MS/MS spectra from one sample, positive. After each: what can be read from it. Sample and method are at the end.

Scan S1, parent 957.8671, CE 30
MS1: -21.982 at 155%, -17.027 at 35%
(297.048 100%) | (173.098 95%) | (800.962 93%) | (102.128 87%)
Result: Ion formula probably C61H114NO6+. What was isolated is the M+1 isotope of that ion. Retention time: 1275 s.

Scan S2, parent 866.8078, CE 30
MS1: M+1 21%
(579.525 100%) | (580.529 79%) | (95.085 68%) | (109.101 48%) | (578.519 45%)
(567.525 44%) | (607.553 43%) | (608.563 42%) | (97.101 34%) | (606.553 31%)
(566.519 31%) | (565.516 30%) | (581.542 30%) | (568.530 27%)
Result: Ion formula probably C54H106NO6+. What was isolated is the M+2 isotope of that ion. Retention time: 1275 s.

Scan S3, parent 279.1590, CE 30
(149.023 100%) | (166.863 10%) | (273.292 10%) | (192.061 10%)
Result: C16H23O4+; most likely C16H22O4 as [M+H]+. No structure assigned. Likely class: Benzene and substituted derivatives. Retention time: 1275 s.
Peaks: m/z 149.023 C8H5O3+ (C8H18O lost)
Candidates for C16H22O4 [M+H]+, with the chance of each: Dibutyl phthalate, CCCCOC(=O)c1ccccc1C(=O)OCCCC (26%) | Diisobutyl phthalate, CC(C)COC(=O)c1ccccc1C(=O)OCC(C)C (6%) | Octyl hydrogen phthalate, CCCCCCCCOC(=O)c1ccccc1C(=O)O (5%) | not listed (63%)

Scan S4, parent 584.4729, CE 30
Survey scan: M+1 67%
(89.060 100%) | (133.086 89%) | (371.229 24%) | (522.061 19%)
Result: [M+NH4]+ of C30H62O9; a weak lead is CCCCCCCCCCCCCCOCCOCCOCCOCCOCCOCCOCCOCCO or something close to it. Likely class: Organooxygen compounds. Retention time: 1275 s.
Peaks: m/z 89.060 C4H9O2+ | m/z 133.086 C6H13O3+
Candidates for C30H62O9 [M+NH4]+, with the chance of each: CCCCCCCCCCCCCCOCCOCCOCCOCCOCCOCCOCCOCCO (59%) | not listed (41%)

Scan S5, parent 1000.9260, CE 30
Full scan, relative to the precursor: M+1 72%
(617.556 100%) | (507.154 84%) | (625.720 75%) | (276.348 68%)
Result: Ion formula probably C64H122NO6+. Retention time: 1275 s.

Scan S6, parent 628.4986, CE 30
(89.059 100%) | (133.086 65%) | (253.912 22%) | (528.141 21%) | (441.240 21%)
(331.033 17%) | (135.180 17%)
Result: Ion formula probably C32H70NO10+. Retention time: 1275 s.
Peaks: m/z 89.059 C4H9O2+ | m/z 133.086 C6H13O3+
Candidates for C32H66O10 [M+NH4]+, with the chance of each: CCCCCCCCCCCCCCOCCOCCOCCOCCOCCOCCOCCOCCOCCO (22%) | CCCCCCCCOCCOCCOCCOCCOCCOCCOCCOCCOCCOCCCCCC (6%) | CCCCCCCOCCOCCOCCOCCOCCOCCOCCOCCOCCOCCCCCCC (5%) | not listed (67%)

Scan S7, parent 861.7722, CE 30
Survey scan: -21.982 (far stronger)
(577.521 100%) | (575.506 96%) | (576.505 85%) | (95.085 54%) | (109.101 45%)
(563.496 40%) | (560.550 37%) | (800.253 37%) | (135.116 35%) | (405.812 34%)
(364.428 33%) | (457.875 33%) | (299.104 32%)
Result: Ion formula probably C54H102NO6+. What was isolated is the M+1 isotope of that ion. Retention time: 1275 s.

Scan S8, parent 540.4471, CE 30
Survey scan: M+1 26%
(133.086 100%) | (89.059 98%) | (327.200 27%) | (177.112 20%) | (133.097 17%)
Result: [M+NH4]+ of C28H58O8; a weak lead is CCCCCCCCCCCCCCOCCOCCOCCOCCOCCOCCOCCO or something close to it. Likely class: Organooxygen compounds. Retention time: 1275 s.
Peaks: m/z 327.200 C14H31O8+
Candidates for C28H58O8 [M+NH4]+, with the chance of each: CCCCCCCCCCCCCCOCCOCCOCCOCCOCCOCCOCCO (60%) | not listed (40%)

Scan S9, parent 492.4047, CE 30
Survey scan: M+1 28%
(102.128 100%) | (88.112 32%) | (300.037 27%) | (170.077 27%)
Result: Ion formula probably C30H54NO4+. Retention time: 1276 s.
Peaks: m/z 88.112 C5H14N+ | m/z 102.128 C6H16N+

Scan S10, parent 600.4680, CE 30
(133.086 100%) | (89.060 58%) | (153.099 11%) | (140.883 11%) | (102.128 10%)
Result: [M+NH4]+ of C30H62O10; a weak lead is Polidocanol, CCCCCCCCCCCCOCCOCCOCCOCCOCCOCCOCCOCCOCCO or something close to it. Likely class: Organooxygen compounds. Retention time: 1276 s.
Peaks: m/z 89.060 C4H9O2+ | m/z 133.086 C6H13O3+
Candidates for C30H62O10 [M+NH4]+, with the chance of each: Polidocanol, CCCCCCCCCCCCOCCOCCOCCOCCOCCOCCOCCOCCOCCO (32%) | CCCCCCOCCOCCOCCOCCOCCOCCOCCOCCOCCOCCCCCC (8%) | CCCCCCCOCCOCCOCCOCCOCCOCCOCCOCCOCCOCCCCC (7%) | not listed (53%)

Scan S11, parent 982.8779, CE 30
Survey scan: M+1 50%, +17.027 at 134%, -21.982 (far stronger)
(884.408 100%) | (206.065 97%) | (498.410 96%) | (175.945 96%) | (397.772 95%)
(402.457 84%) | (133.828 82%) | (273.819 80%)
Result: Ion formula probably C63H116NO6+. A better scan would help confirm this. Much of the strong signal is not assigned to this ion. Retention time: 1276 s.

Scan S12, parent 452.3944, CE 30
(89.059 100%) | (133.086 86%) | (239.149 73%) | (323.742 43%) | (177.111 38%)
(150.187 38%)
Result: Likely CCCCCCCCCCCCCCOCCOCCOCCOCCOCCO or a close isomer (C24H50O6, [M+NH4]+). Likely class: Organooxygen compounds. Retention time: 1277 s.
Peaks: m/z 239.149 C10H23O6+
Candidates for C24H50O6 [M+NH4]+, with the chance of each: CCCCCCCCCCCCCCOCCOCCOCCOCCOCCO (72%) | not listed (28%)

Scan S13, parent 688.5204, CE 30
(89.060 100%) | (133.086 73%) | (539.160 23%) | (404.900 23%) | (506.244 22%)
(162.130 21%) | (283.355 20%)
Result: Ion formula probably C34H74NO12+. Retention time: 1277 s.
Peaks: m/z 89.060 C4H9O2+ | m/z 133.086 C6H13O3+
Candidates for C34H70O12 [M+NH4]+, with the chance of each: CCCCCCCCCCCCOCCOCCOCCOCCOCCOCCOCCOCCOCCOCCOCCO (16%) | CCCCCCCCCOCCOCCOCCOCCOCCOCCOCCOCCOCCOCCOCCOCCC (3%) | CCCCCCCOCCOCCOCCOCCOCCOCCOCCOCCOCCOCCOCCOCCCCC (3%) | CCCCCCOCCOCCOCCOCCOCCOCCOCCOCCOCCOCCOCCOCCCCCC (3%) | not listed (75%)

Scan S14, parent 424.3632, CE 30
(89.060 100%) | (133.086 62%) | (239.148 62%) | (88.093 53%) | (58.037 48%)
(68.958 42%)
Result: [M+NH4]+ of C22H46O6; a weak lead is Laureth-5, CCCCCCCCCCCCOCCOCCOCCOCCOCCO or something close to it. Likely class: Organooxygen compounds. Retention time: 1277 s.
Peaks: m/z 239.148 C10H23O6+ (C12H27N lost)
Candidates for C22H46O6 [M+NH4]+, with the chance of each: Laureth-5, CCCCCCCCCCCCOCCOCCOCCOCCOCCO (66%) | CCCCCCCCCCC(C)OCCOCCOCCOCCOCCO (6%) | not listed (28%)

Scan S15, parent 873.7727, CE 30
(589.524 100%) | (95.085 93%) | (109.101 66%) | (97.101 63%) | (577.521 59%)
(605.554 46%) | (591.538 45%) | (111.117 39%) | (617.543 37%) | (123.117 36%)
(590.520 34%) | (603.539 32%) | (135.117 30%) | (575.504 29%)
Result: Low-mass fragments fit 135.117 C10H15+, 123.117 C9H15+, 111.117 C8H15+, 109.101 C8H13+, 97.101 C7H13+, 95.085 C7H11+. No formula scored well. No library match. Retention time: 1277 s.

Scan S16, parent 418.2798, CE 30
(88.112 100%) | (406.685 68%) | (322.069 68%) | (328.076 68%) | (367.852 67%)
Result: Ion formula probably C21H40NO7+. Another ion of the same compound would help confirm this. Much of the strong signal is not assigned to this ion. Retention time: 1277 s.

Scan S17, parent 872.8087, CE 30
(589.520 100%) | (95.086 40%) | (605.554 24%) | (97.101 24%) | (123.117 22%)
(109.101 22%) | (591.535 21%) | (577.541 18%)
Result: Ion formula C56H106NO5+; adduct and structure open. Likely class: Glycerolipids. A better scan would help confirm this. Retention time: 1277 s.
Peaks: m/z 95.086 C7H11+ | m/z 97.101 C7H13+ | m/z 109.101 C8H13+ | m/z 123.117 C9H15+ | m/z 591.535 C38H71O4+

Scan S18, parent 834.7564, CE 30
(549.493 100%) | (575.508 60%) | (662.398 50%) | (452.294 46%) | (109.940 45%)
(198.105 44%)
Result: Ion formula probably C52H100NO6+. A better scan would help confirm this. Retention time: 1277 s.

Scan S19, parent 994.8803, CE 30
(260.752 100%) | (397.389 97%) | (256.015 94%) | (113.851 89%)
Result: Ion formula probably C64H116NO6+. A better scan would help confirm this. Retention time: 1277 s.

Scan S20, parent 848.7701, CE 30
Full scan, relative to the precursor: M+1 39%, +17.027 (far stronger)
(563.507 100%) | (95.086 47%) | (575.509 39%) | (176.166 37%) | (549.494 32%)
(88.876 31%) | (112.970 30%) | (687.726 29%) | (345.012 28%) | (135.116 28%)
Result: Ion formula C53H102NO6+; adduct and structure open. Retention time: 1278 s.

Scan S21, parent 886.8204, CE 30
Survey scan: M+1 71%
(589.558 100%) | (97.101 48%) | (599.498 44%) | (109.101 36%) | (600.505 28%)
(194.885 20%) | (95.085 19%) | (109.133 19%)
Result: Ion formula probably C57H108NO5+. A better scan would help confirm this. Retention time: 1278 s.

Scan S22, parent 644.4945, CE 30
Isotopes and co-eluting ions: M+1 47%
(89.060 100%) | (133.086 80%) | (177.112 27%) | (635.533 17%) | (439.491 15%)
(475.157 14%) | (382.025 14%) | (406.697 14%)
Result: [M+NH4]+ of C32H66O11; a weak lead is CCCCCCCCCCCCOCCOCCOCCOCCOCCOCCOCCOCCOCCOCCO or something close to it. Likely class: Organooxygen compounds. Retention time: 1278 s.
Peaks: m/z 89.060 C4H9O2+ | m/z 133.086 C6H13O3+ | m/z 177.112 C8H17O4+
Candidates for C32H66O11 [M+NH4]+, with the chance of each: CCCCCCCCCCCCOCCOCCOCCOCCOCCOCCOCCOCCOCCOCCO (56%) | CCCCCCCCCCCCC(O)COCCOCCOCCOCCOCCOCCOCCOCCOCCO (4%) | not listed (40%)

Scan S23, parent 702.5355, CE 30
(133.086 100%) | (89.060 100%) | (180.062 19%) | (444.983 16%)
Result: C35H76NO12+; most likely C35H72O12 as [M+NH4]+. No structure assigned. Retention time: 1279 s.
Peaks: m/z 89.060 C4H9O2+ | m/z 133.086 C6H13O3+

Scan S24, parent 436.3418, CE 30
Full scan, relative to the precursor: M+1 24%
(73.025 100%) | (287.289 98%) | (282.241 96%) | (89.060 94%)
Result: Ion formula C26H46NO4+; adduct and structure open. A better scan would help confirm this. Much of the strong signal is not assigned to this ion. Retention time: 1279 s.

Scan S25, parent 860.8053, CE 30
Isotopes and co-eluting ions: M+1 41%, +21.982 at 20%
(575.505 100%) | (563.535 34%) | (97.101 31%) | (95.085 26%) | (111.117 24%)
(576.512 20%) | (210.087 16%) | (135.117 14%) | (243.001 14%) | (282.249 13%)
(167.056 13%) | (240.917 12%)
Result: Ion formula probably C55H106NO5+. Retention time: 1279 s.

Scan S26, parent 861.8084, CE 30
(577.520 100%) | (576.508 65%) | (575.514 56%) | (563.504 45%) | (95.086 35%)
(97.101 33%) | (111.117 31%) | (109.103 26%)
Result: Ion formula probably C55H106NO5+. What was isolated is the M+1 isotope of that ion. The spectrum may be mixed. Retention time: 1279 s.

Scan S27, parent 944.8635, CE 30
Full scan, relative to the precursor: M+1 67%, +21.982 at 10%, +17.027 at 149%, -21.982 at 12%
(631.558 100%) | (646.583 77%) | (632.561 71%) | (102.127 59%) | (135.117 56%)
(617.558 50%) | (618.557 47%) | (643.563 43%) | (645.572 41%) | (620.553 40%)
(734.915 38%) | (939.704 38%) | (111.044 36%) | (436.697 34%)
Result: Ion formula C60H114NO6+; adduct and structure open. Retention time: 1279 s.

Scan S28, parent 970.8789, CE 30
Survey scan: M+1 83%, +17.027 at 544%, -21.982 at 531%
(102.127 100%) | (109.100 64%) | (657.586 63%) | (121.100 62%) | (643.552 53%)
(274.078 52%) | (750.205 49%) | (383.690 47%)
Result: Ion formula probably C62H116NO6+. Retention time: 1280 s.
Peaks: m/z 109.100 C8H13+ | m/z 121.100 C9H13+ | m/z 643.552 C41H73NO4+•

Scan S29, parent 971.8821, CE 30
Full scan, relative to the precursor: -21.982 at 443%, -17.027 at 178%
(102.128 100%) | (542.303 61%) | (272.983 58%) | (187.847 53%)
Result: Ion formula C62H116NO6+; adduct and structure open. What was isolated is the M+1 isotope of that ion. Retention time: 1280 s.

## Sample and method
MS platform: Thermo Orbitrap ID-X Tribrid
Study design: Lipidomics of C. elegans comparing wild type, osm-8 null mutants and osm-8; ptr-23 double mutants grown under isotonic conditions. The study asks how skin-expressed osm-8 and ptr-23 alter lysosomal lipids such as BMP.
Run type: pooled QC
Method: positive mode lipidomics, C18
Sample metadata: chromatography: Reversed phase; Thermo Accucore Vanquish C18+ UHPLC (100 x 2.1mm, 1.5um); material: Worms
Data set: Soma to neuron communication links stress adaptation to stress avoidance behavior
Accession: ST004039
